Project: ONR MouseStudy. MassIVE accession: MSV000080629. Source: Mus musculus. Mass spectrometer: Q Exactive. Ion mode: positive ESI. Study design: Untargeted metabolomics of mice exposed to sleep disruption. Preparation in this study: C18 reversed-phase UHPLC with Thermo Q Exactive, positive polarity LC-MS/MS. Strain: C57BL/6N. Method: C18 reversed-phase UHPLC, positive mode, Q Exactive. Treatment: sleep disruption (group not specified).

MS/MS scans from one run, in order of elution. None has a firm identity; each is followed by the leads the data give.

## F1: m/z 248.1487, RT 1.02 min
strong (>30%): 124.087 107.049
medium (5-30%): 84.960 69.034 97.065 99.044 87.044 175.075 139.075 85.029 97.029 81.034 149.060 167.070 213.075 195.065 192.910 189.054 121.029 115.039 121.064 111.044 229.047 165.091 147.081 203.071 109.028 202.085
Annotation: Ion formula probably C11H22NO5+. This scan alone may not settle the call.

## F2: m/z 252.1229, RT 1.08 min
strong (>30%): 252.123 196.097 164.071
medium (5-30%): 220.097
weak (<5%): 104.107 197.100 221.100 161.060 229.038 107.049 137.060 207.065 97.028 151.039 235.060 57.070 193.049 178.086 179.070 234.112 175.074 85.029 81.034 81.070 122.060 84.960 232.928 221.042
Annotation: Likely formula C13H17NO4 ([M+H]+, ion C13H18NO4+).

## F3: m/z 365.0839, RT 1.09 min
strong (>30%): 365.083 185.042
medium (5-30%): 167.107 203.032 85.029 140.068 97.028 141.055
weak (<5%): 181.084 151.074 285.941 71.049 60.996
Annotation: Tentatively Caffeic acid hexoside, O=C(C=Cc1ccc(O)c(O)c1)OC1OC(CO)C(O)C(O)C1O or a related isomer (C15H18O9, [M+Na]+).
Candidates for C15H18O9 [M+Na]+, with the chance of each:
- Caffeic acid hexoside, O=C(C=Cc1ccc(O)c(O)c1)OC1OC(CO)C(O)C(O)C1O 0.12
- Glucocaffeic acid, O=C(O)C=Cc1ccc(OC2OC(CO)C(O)C(O)C2O)c(O)c1 0.06
- Caffeic acid 3-glucoside, O=C(O)C=Cc1ccc(O)c(OC2OC(CO)C(O)C(O)C2O)c1 0.04
- O=C(O)C(=Cc1ccc(O)cc1)OC1OC(CO)C(O)C(O)C1O 0.04
- other 0.74

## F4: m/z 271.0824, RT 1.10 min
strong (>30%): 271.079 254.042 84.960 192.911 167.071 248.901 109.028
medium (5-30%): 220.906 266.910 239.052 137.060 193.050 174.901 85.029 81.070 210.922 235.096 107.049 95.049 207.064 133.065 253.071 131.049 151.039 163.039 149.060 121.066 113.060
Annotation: Mass differences fit H2O to 253.071. Fragments with one fitting formula: 121.066 C8H9O+, 113.060 C6H9O2+, 107.049 C7H7O+, 85.029 C4H5O2+, 81.070 C6H9+.

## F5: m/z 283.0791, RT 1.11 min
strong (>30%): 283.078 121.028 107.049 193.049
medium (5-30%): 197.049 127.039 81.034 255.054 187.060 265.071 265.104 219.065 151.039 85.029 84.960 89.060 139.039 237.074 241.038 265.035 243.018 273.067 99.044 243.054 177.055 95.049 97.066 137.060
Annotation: Ion formula probably C11H16NaO7+. This ion alone may not settle the call.

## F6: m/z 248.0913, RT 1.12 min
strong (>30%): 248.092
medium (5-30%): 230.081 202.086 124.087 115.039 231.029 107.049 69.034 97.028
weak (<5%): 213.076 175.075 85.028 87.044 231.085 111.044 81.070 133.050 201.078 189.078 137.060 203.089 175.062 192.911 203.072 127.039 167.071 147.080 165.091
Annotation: Likely formula C13H13NO4 ([M+H]+, ion C13H14NO4+).

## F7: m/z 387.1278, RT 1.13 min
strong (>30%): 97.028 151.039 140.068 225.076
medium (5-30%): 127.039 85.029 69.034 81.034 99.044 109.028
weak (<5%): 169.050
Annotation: Ion formula probably C17H23O10+.

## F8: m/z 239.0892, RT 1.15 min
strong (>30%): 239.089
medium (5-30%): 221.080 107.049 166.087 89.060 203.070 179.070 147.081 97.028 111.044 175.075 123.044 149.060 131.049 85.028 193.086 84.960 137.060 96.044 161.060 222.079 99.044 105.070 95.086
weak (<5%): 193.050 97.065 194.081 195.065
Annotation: Ion formula C10H16NaO5+; adduct and structure open. This ion alone may not settle the call.

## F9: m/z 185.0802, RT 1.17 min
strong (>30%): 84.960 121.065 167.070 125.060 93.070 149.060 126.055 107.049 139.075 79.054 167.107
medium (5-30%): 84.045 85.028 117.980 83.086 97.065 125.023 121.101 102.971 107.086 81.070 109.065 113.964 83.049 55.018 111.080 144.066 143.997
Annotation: Likely formula C9H12O4 ([M+H]+, ion C9H13O4+).

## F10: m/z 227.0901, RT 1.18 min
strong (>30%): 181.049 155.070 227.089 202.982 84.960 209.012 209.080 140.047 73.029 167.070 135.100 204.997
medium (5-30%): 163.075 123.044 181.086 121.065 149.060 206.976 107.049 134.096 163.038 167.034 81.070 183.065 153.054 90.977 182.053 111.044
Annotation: Mass differences fit H2O to 209.080, C2H6O to 181.049, C2H4O2 to 167.070, CH2O2 + H2O to 163.075. Fragments with one fitting formula: 134.096 C9H12N+, 123.044 C7H7O2+, 107.049 C7H7O+, 81.070 C6H9+, 73.029 C3H5O2+.

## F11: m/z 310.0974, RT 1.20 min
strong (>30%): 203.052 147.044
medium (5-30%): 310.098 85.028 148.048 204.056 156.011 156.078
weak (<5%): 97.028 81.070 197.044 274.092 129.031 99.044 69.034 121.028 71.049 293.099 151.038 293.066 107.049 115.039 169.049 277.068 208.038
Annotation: Ion formula probably C13H18NaO7+. What was isolated is the M+1 isotope of that ion.

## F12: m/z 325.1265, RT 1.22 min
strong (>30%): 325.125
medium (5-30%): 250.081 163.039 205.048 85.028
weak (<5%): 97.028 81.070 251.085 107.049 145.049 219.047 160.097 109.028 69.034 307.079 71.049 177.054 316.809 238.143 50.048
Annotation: Ion formula probably C14H22NaO7+.

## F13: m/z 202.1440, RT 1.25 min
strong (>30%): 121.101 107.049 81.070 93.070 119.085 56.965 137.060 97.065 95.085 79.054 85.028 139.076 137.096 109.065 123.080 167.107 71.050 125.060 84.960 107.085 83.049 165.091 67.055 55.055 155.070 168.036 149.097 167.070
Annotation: Ion formula probably C10H20NO3+.

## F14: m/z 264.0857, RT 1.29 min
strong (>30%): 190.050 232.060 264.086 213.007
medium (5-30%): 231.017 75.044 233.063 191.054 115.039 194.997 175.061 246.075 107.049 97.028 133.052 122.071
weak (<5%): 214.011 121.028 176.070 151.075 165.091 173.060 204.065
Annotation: Ion formula probably C13H14NO5+.

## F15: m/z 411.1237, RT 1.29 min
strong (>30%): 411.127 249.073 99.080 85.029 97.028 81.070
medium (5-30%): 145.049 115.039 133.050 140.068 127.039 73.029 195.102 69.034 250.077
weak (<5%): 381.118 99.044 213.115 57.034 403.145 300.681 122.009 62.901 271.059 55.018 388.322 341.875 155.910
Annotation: Fragments with one fitting formula: 115.039 C5H7O3+, 85.029 C4H5O2+, 81.070 C6H9+, 73.029 C3H5O2+, 69.034 C4H5O+.

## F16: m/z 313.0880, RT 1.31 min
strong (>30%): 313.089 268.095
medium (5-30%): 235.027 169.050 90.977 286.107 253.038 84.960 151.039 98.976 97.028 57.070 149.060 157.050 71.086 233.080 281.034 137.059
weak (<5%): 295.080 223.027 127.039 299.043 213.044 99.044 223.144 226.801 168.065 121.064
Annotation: Ion formula probably C12H18NaO8+. This scan alone may not settle the call.

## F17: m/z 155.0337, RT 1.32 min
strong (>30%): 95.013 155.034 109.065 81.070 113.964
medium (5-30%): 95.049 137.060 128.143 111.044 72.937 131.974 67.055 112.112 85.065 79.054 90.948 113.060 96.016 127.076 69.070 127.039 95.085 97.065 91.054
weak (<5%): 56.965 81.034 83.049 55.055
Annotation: Ion formula C7H7O4+; adduct and structure open.

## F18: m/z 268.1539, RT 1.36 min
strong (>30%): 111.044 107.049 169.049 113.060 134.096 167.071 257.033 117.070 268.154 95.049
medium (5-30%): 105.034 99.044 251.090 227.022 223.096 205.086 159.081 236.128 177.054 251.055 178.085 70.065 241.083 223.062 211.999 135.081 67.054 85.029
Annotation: Ion formula probably C14H22NO4+.

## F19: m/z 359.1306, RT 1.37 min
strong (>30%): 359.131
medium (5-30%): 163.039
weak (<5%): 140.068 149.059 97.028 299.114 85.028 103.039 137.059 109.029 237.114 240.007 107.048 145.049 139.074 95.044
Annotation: Fragments with one fitting formula: 109.029 C6H5O2+, 103.039 C4H7O3+, 85.028 C4H5O2+.
